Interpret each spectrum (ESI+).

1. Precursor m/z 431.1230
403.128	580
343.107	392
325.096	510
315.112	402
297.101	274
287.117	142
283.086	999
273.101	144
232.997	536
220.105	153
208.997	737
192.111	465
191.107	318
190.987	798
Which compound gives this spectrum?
Mass differences fit CO to 403.128. CE 25.

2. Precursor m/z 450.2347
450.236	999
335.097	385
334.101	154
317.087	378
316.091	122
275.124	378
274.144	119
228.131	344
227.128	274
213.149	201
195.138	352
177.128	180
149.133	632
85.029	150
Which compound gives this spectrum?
C20H37N2O7S+; most likely C20H36N2O7S as [M+H]+. No structure assigned. The selected precursor is its M+1 isotope peak. CE 25.

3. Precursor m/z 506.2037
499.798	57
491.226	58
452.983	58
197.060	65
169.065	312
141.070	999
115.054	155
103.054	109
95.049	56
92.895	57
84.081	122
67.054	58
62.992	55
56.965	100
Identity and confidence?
By mass alone: 141.070 C11H9+, 115.054 C9H7+, 103.054 C8H7+, 95.049 C6H7O+, 84.081 C5H10N+, 67.054 C5H7+. Candidate ion formulas, none certain: C25H32NO10+ 0.15. CE 80.

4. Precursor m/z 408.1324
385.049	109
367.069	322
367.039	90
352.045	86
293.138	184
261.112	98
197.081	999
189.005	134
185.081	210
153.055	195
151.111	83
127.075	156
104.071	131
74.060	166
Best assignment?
By mass alone: 153.055 C8H9O3+, 127.075 C7H11O2+, 104.071 C4H10NO2+, 74.060 C3H8NO+. CE 30.

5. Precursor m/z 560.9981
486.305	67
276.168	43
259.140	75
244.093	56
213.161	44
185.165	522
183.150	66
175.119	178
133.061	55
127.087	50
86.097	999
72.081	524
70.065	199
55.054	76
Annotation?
By mass alone: 86.097 C5H12N+, 72.081 C4H10N+, 70.065 C4H8N+, 55.054 C4H7+. Possible markers: 86.097 (leucine or isoleucine immonium), 70.065 (proline immonium). CE 40.

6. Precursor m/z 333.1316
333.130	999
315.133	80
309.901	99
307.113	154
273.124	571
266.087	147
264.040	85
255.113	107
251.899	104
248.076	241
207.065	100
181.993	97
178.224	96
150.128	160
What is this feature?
Composition C16H22NaO6+; not identified further. This scan alone may not settle the call. Much of the strong signal is not assigned to this ion. CE 25.

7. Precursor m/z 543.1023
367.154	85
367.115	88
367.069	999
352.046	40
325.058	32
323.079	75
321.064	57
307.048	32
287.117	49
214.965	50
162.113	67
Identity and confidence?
Mass differences fit C6H8O6 to 367.069. By mass alone: 162.113 C7H16NO3+. CE 30.

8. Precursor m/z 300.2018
286.047	56
242.045	74
240.039	108
228.029	60
189.006	106
187.006	57
185.010	60
174.990	212
173.011	92
170.995	65
133.086	142	C6H13O3+
131.000	84
116.984	75
89.060	999	C4H9O2+
Identity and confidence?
[M+NH4]+ of C12H26O7; best candidate, uncertain: Hexaethylene glycol, OCCOCCOCCOCCOCCOCCO. Likely class: Organooxygen compounds. CE 40.
Chance of each structure for C12H26O7 [M+NH4]+: 0.62 Hexaethylene glycol, OCCOCCOCCOCCOCCOCCO; 0.38 something else

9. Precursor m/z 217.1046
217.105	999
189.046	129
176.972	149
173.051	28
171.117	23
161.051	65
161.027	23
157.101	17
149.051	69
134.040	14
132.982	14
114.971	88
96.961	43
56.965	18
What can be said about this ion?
By mass alone: 171.117 C13H15+, 157.101 C12H13+. CE 25.

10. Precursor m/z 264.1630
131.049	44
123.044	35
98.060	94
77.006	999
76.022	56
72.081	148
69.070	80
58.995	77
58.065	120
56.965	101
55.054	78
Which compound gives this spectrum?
Candidate ion formulas, none certain: C12H26NO3S+ 0.80. The first would be C12H25NO3S as [M+H]+. Under C12H26NO3S+: fragment formulas: 98.060 C5H8NO+, 77.006 C2H5OS+, 76.022 C2H6NS+, 72.081 C4H10N+, 69.070 C5H9+, 58.995 C2H3S+, 58.065 C3H8N+, 55.054 C4H7+. CE 50.

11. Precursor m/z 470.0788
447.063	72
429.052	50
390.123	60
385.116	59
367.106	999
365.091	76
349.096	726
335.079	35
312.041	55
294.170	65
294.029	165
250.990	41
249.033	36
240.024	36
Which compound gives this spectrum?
Candidate ion formulas, none certain: C19H21ClN3O7S+ 0.08. CE 30.

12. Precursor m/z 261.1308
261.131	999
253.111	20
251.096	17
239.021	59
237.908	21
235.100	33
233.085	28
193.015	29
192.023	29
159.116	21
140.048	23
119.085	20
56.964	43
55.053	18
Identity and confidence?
Composition C10H22NaO6+; not identified further. This ion alone may not settle the call. CE 25.

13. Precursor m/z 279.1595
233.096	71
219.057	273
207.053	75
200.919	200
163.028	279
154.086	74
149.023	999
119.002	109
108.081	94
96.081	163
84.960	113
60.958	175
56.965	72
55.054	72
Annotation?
C16H23O4+; most likely C16H22O4 as [M+H]+. No structure assigned. Much of the strong signal is not assigned to this ion. CE 40.

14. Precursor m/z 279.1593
279.158	930	C16H23O4+ (precursor)
274.919	70
261.149	170	C16H21O3+
261.112	62
257.070	65
256.909	365
255.912	37
243.138	92	C16H19O2+
238.898	52
233.070	203
205.086	152	C12H13O3+
185.074	34
149.023	999	C8H5O3+
80.948	40
Identity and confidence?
[M+H]+ of C16H22O4; a weak lead is Dibutyl phthalate, CCCCOC(=O)c1ccccc1C(=O)OCCCC or something close to it. Likely class: Benzene and substituted derivatives. CE 10.
Chance of each structure for C16H22O4 [M+H]+: 0.44 Dibutyl phthalate, CCCCOC(=O)c1ccccc1C(=O)OCCCC; 0.09 Butyl isobutyl phthalate, CCCCOC(=O)c1ccccc1C(=O)OCC(C)C; 0.04 Diisobutyl phthalate, CC(C)COC(=O)c1ccccc1C(=O)OCC(C)C; 0.43 something else

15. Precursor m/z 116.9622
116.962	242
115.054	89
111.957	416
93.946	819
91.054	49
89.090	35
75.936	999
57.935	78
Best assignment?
Reads as inorganic or metal-containing ion. CE 25.

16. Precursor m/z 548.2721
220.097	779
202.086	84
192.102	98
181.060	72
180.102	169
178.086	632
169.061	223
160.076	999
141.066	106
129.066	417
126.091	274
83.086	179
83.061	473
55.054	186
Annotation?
By mass alone: 169.061 C7H9N2O3+, 141.066 C6H9N2O2+, 129.066 C5H9N2O2+, 126.091 C7H12NO+, 83.086 C6H11+, 83.061 C4H7N2+, 55.054 C4H7+. Candidate ion formulas, none certain: C26H38N5O8+ 0.17. CE 60.

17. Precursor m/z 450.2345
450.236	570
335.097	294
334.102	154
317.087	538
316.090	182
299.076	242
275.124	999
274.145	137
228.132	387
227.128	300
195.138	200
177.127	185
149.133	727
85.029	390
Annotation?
C20H37N2O7S+; most likely C20H36N2O7S as [M+H]+. No structure assigned. The selected precursor is its M+1 isotope peak. CE 30.

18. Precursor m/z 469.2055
367.108	56
349.097	53
293.173	999	C15H26NaO4+
197.081	72	C10H13O4+
What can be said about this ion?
C21H34NaO10+; most likely C21H34O10 as [M+Na]+. No structure assigned. CE 30.

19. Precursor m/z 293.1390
217.087	75	C13H13O3+
207.102	46	C12H15O3+
197.887	44
197.081	999	C10H13O4+
182.058	133	C9H10O4+•
169.086	169	C9H13O3+
169.050	42	C8H9O4+
154.063	170	C8H10O3+•
151.076	197	C9H11O2+
149.024	67	C8H5O3+
137.060	59	C8H9O2+
84.960	75
81.070	67	C6H9+
56.965	43
Which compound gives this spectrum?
C16H21O5+; most likely C16H20O5 as [M+H]+. No structure assigned. CE 40.

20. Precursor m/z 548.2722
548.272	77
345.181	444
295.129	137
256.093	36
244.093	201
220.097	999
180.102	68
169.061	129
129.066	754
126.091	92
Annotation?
By mass alone: 169.061 C7H9N2O3+, 129.066 C5H9N2O2+, 126.091 C7H12NO+. Candidate ion formulas, none certain: C26H38N5O8+ 0.38. CE 30.

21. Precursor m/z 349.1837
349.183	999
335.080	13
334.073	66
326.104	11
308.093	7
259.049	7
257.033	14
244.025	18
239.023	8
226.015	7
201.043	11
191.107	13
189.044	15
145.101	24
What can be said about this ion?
Ion formula probably C20H29O3S+. This scan alone may not settle the call. CE 20.

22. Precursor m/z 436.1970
436.197	999	C22H30NO8+ (precursor)
260.165	311	C16H22NO2+
260.097	35
259.094	18
What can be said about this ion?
Likely Propranolol glucuronide, CC(C)NCC(COc1cccc2ccccc12)OC1OC(C(=O)O)C(O)C(O)C1O or a close isomer (C22H29NO8, [M+H]+). CE 20.
Chance of each structure for C22H29NO8 [M+H]+: 0.75 Propranolol glucuronide, CC(C)NCC(COc1cccc2ccccc12)OC1OC(C(=O)O)C(O)C(O)C1O; 0.25 something else

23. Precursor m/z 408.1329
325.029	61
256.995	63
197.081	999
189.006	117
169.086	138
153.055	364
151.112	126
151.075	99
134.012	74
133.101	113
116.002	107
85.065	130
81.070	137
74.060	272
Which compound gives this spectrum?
By mass alone: 153.055 C8H9O3+, 151.112 C10H15O+, 133.101 C10H13+, 85.065 C5H9O+, 81.070 C6H9+, 74.060 C3H8NO+. CE 50.

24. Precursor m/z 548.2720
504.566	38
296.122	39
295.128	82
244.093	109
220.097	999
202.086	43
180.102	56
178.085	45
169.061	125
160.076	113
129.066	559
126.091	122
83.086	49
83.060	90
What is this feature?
By mass alone: 160.076 C10H10NO+, 129.066 C5H9N2O2+, 126.091 C7H12NO+, 83.060 C4H7N2+. CE 40.

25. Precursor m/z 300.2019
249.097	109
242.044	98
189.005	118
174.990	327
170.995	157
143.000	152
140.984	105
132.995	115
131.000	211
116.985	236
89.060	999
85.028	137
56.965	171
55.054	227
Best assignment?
Ion formula probably C12H30NO7+. This scan alone may not settle the call. Much of the strong signal is not assigned to this ion. CE 50.

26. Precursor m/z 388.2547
206.117	48	C12H16NO2+
199.076	57
144.102	70
135.117	83	C10H15+
133.086	239	C6H13O3+ (*CCOCCOCCO)
121.101	79	C9H13+
107.086	77	C8H11+
95.086	62	C7H11+
93.070	81	C7H9+
89.060	999	C4H9O2+ (*CCOCCO)
85.029	667	C4H5O2+
81.070	100	C6H9+
67.054	47	C5H7+
60.081	82
Annotation?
[M+NH4]+ of C16H34O9, probably Octaethylene glycol, OCCOCCOCCOCCOCCOCCOCCOCCO. CE 40.
Chance of each structure for C16H34O9 [M+NH4]+: 0.83 Octaethylene glycol, OCCOCCOCCOCCOCCOCCOCCOCCO; 0.17 something else

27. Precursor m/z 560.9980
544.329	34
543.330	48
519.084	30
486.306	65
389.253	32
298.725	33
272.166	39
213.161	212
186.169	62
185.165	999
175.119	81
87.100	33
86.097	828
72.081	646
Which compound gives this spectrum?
By mass alone: 86.097 C5H12N+, 72.081 C4H10N+. Possible markers: 86.097 (leucine or isoleucine immonium). CE 30.

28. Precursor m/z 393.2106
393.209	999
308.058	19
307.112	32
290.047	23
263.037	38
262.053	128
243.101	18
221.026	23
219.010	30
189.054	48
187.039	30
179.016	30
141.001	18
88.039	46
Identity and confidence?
Composition C16H34NaO9+; not identified further. This ion alone may not settle the call. CE 30.

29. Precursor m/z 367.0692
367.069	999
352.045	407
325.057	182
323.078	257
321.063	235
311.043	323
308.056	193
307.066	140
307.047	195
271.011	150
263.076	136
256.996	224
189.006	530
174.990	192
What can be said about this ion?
Mass differences fit C2H4O2 to 307.047. CE 25.

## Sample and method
Organism listed for the study: Homo sapiens
Data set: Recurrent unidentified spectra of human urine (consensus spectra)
